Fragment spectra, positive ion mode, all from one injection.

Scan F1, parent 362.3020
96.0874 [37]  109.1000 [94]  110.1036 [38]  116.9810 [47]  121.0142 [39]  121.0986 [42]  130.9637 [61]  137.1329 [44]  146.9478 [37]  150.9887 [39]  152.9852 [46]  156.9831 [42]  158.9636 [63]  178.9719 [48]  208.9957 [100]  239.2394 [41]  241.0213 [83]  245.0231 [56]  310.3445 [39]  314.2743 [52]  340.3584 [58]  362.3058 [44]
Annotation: Tentative composition C21H41NNaO2+. This ion alone may not settle the call. Some main peaks are unassigned, so the spectrum may be mixed. Eluted at 747 s.

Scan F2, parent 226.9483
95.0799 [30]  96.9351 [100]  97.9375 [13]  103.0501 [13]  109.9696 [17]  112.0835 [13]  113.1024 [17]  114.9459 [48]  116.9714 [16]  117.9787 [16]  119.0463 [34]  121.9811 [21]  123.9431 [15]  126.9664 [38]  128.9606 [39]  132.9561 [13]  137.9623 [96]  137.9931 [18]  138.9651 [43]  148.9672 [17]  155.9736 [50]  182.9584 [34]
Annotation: Mass differences fit CO2 to 182.9584. Eluted at 798 s.

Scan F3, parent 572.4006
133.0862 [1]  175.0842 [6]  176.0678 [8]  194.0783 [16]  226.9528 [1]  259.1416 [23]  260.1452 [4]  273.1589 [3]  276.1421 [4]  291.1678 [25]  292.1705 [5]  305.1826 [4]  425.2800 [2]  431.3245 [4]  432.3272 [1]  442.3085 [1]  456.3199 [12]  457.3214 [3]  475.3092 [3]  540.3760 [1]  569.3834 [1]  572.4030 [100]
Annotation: Candidate ion formulas, none certain: C31H59NO6P+ (97% of fragment height). Eluted at 788 s.

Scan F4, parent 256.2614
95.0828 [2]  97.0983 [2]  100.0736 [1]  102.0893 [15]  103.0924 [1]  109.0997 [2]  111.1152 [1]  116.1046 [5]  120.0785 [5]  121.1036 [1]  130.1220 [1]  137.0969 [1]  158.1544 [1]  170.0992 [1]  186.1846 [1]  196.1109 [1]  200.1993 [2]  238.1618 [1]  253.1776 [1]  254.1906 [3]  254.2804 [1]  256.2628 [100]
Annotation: Ion C16H34NO+, likely [M+H]+ of C16H33NO; structure open. Eluted at 729 s.
Peaks: m/z 95.0828 C7H11+; m/z 100.0736 C5H10NO+; m/z 102.0893 C5H12NO+; m/z 109.0997 C8H13+; m/z 111.1152 C8H15+; m/z 116.1046 C6H14NO+; m/z 130.1220 C7H16NO+; m/z 186.1846 C11H24NO+ loss of C5H10; m/z 200.1993 C12H26NO+ loss of C4H8; m/z 256.2628 C16H34NO+ (precursor)
Possible structures for C16H33NO [M+H]+ (probability): Palmitamide, CCCCCCCCCCCCCCCC(N)=O 0.10; N,N-dimethyltetradecanamide, CCCCCCCCCCCCCC(=O)N(C)C 0.05; N-methylpentadecanamide, CCCCCCCCCCCCCCC(=O)NC 0.04; something else 0.81

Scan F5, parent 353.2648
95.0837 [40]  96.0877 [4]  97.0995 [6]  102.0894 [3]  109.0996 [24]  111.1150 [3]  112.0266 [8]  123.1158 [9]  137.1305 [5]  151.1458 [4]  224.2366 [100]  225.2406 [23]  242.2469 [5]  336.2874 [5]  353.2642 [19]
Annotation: Tentative composition C19H38NaO4+. This ion alone may not settle the call. Eluted at 744 s.

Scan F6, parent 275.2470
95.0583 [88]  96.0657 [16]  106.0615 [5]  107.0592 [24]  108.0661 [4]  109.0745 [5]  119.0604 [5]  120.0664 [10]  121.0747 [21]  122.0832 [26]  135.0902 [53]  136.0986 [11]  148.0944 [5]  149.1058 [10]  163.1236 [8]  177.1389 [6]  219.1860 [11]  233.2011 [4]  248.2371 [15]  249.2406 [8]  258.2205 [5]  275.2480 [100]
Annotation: Tentative composition C18H31N2+. Eluted at 784 s.
Peaks: m/z 95.0583 C5H7N2+; m/z 107.0592 C6H7N2+; m/z 109.0745 C6H9N2+; m/z 119.0604 C7H7N2+; m/z 121.0747 C7H9N2+; m/z 135.0902 C8H11N2+; m/z 149.1058 C9H13N2+; m/z 177.1389 C11H17N2+ loss of C7H14; m/z 219.1860 C14H23N2+ loss of C4H8; m/z 233.2011 C15H25N2+ loss of C3H6; m/z 248.2371 C17H30N+ loss of HCN; m/z 258.2205 C18H28N+ loss of NH3; m/z 275.2480 C18H31N2+ (precursor)

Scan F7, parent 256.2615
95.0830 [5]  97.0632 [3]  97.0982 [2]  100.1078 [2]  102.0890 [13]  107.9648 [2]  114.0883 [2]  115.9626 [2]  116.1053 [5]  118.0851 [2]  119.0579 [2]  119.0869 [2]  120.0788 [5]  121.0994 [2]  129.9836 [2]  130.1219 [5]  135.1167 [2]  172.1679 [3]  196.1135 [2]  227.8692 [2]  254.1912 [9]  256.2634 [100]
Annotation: Composition C16H34NO+; not identified further. A better scan would help confirm this. Eluted at 728 s.

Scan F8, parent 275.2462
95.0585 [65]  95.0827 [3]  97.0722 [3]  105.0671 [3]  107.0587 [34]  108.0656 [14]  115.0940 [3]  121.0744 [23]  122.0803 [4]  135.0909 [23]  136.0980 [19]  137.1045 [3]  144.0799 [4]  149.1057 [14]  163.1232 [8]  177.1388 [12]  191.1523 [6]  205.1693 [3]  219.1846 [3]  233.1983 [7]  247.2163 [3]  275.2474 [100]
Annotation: Tentative composition C18H31N2+. A better scan would help confirm this. Eluted at 770 s.
Peaks: m/z 95.0585 C5H7N2+; m/z 105.0671 C8H9+; m/z 107.0587 C6H7N2+; m/z 121.0744 C7H9N2+; m/z 135.0909 C8H11N2+; m/z 137.1045 C8H13N2+; m/z 144.0799 C10H10N+; m/z 149.1057 C9H13N2+; m/z 163.1232 C10H15N2+; m/z 177.1388 C11H17N2+ loss of C7H14; m/z 191.1523 C12H19N2+ loss of C6H12; m/z 205.1693 C13H21N2+ loss of C5H10; m/z 219.1846 C14H23N2+ loss of C4H8; m/z 233.1983 C15H25N2+ loss of C3H6; m/z 247.2163 C16H27N2+ loss of C2H4; m/z 275.2474 C18H31N2+ (precursor)

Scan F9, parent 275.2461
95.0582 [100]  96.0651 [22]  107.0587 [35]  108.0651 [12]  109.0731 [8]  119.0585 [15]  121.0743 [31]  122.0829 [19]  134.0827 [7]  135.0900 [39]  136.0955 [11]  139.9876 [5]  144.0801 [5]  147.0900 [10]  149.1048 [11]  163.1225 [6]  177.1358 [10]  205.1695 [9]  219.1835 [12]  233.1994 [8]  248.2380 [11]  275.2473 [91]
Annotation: Tentative composition C18H31N2+. Eluted at 780 s.
Peaks: m/z 95.0582 C5H7N2+; m/z 107.0587 C6H7N2+; m/z 109.0731 C6H9N2+; m/z 119.0585 C7H7N2+; m/z 121.0743 C7H9N2+; m/z 135.0900 C8H11N2+; m/z 144.0801 C10H10N+; m/z 147.0900 C9H11N2+; m/z 149.1048 C9H13N2+; m/z 163.1225 C10H15N2+; m/z 177.1358 C11H17N2+ loss of C7H14; m/z 205.1695 C13H21N2+ loss of C5H10; m/z 219.1835 C14H23N2+ loss of C4H8; m/z 233.1994 C15H25N2+ loss of C3H6; m/z 275.2473 C18H31N2+ (precursor)

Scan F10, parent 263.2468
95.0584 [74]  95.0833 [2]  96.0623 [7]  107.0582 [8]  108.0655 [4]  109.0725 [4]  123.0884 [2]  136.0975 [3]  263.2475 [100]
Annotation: Ion C17H31N2+, likely [M+H]+ of C17H30N2; structure open. A better scan would help confirm this. Eluted at 799 s.
Peaks: m/z 95.0584 C5H7N2+; m/z 107.0582 C6H7N2+; m/z 263.2475 C17H31N2+ (precursor)

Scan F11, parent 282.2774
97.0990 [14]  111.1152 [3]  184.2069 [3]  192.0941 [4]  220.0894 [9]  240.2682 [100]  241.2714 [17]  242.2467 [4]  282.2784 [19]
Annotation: Tentative composition C18H36NO+. A better scan would help confirm this. Eluted at 685 s.
Peaks: m/z 97.0990 C7H13+; m/z 240.2682 C16H34N+ loss of C2H2O; m/z 242.2467 C15H32NO+ loss of C3H4; m/z 282.2784 C18H36NO+ (precursor)

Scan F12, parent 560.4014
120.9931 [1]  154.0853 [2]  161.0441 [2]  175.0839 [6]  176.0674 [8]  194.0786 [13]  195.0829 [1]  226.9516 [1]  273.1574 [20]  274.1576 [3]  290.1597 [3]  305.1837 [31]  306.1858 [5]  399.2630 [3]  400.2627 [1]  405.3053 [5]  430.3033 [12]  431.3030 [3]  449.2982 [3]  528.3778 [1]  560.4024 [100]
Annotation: Candidate ion formulas, none certain: C30H59NO6P+ (95% of fragment height); C32H54N3O5+ (92% of fragment height). Eluted at 785 s.

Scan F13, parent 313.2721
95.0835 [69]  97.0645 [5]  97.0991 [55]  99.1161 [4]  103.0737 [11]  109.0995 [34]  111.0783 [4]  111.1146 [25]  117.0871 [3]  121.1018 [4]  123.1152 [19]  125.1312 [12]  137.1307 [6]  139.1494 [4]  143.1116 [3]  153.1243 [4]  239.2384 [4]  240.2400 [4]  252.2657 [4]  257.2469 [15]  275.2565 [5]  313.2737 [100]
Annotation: Likely the lipid MG 16:0 (C19H38O4, [M+H-H2O]+). Eluted at 744 s.
Peaks: m/z 95.0835 C7H11+; m/z 97.0645 C6H9O+; m/z 97.0991 C7H13+; m/z 99.1161 C7H15+; m/z 103.0737 C5H11O2+; m/z 109.0995 C8H13+; m/z 111.0783 C7H11O+; m/z 111.1146 C8H15+; m/z 121.1018 C9H13+; m/z 123.1152 C9H15+; m/z 125.1312 C9H17+; m/z 137.1307 C10H17+; m/z 153.1243 C10H17O+; m/z 257.2469 C16H33O2+ loss of C3H4O; m/z 275.2565 C16H35O3+ loss of C3H2; m/z 313.2737 C19H37O3+ (precursor)

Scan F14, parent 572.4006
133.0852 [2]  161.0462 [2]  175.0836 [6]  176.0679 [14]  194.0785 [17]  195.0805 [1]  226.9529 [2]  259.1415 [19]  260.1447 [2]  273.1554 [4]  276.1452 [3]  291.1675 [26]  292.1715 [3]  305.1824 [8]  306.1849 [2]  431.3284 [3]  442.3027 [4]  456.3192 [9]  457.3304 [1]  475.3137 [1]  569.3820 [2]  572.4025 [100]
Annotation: Candidate ion formulas, none certain: C31H59NO6P+ (97% of fragment height). Eluted at 787 s.

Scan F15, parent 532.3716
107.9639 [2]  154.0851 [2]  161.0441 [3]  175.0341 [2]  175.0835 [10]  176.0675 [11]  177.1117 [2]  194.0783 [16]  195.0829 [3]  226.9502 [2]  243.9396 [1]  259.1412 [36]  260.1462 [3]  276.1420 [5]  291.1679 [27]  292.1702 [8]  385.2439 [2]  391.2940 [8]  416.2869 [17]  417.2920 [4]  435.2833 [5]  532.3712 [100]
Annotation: Candidate ion formulas, none certain: C28H55NO6P+ (95% of fragment height). Eluted at 739 s.

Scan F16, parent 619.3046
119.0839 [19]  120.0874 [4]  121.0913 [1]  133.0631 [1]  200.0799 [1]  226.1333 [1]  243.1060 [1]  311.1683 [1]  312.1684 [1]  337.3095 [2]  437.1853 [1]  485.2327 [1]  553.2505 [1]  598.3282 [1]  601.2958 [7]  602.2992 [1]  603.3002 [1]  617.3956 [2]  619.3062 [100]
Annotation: Candidate ion formulas, none certain: C28H47N2O13+ (86% of fragment height). Mass differences fit H2O to 601.2958. Eluted at 746 s.

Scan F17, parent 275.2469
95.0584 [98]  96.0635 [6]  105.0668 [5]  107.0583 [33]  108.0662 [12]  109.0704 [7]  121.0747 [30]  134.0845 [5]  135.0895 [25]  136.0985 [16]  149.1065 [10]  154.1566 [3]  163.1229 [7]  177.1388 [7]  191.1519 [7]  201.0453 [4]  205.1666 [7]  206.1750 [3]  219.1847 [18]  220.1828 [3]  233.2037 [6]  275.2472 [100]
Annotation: Tentative composition C18H31N2+. A better scan would help confirm this. Eluted at 771 s.
Peaks: m/z 95.0584 C5H7N2+; m/z 107.0583 C6H7N2+; m/z 121.0747 C7H9N2+; m/z 135.0895 C8H11N2+; m/z 149.1065 C9H13N2+; m/z 163.1229 C10H15N2+; m/z 177.1388 C11H17N2+ loss of C7H14; m/z 191.1519 C12H19N2+ loss of C6H12; m/z 205.1666 C13H21N2+ loss of C5H10; m/z 219.1847 C14H23N2+ loss of C4H8; m/z 275.2472 C18H31N2+ (precursor)

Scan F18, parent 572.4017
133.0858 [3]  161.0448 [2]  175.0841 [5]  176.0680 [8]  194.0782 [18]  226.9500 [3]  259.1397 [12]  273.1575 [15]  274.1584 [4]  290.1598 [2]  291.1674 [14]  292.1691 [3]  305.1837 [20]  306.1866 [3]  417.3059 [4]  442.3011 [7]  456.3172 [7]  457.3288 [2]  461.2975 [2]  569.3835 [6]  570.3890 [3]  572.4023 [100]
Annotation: Candidate ion formulas, none certain: C31H59NO6P+ (97% of fragment height). Eluted at 776 s.

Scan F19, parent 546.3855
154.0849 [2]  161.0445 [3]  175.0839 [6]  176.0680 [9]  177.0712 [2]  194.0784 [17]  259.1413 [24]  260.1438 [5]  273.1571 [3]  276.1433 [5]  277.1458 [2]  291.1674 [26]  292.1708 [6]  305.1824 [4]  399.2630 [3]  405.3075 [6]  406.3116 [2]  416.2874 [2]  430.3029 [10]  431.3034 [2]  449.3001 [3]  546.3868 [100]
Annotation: Candidate ion formulas, none certain: C29H57NO6P+ (100% of fragment height). Eluted at 762 s.

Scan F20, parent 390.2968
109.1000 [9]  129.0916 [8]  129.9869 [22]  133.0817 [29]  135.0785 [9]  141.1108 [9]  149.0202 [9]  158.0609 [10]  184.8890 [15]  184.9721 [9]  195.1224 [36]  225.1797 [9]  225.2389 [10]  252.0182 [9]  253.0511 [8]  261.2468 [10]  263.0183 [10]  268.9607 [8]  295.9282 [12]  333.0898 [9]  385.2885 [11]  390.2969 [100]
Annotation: Composition C22H41NNaO3+; not identified further. This ion alone may not settle the call. Eluted at 768 s.

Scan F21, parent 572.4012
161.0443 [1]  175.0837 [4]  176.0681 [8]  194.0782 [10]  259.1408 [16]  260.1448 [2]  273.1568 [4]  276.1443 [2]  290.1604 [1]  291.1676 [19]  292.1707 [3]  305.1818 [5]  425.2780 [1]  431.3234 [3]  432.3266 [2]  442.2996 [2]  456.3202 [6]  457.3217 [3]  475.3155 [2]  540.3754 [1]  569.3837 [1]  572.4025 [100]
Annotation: Candidate ion formulas, none certain: C31H59NO6P+ (100% of fragment height). Eluted at 779 s.

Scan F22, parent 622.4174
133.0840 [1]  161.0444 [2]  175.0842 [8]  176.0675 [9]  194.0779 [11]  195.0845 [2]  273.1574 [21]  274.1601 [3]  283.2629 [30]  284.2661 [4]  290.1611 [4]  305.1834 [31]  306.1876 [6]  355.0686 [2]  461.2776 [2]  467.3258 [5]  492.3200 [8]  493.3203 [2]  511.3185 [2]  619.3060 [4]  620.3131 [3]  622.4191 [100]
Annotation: Candidate ion formulas, none certain: C35H61NO6P+ (90% of fragment height). Eluted at 791 s.

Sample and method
Species: Xenorhabdus
Mass spectrometer: impact
Preparation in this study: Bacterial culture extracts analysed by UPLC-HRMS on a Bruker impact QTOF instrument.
Study design: UPLC-HRMS screen of 30 entomopathogenic bacterial strains of the genera Xenorhabdus and Photorhabdus. Culture extracts of each strain were measured alongside blanks and medium controls to compare their metabolite profiles.
Study: Xenorhabdus Photorhabdus GoetheUni
Tags: Xenorhabdus, Photorhabus
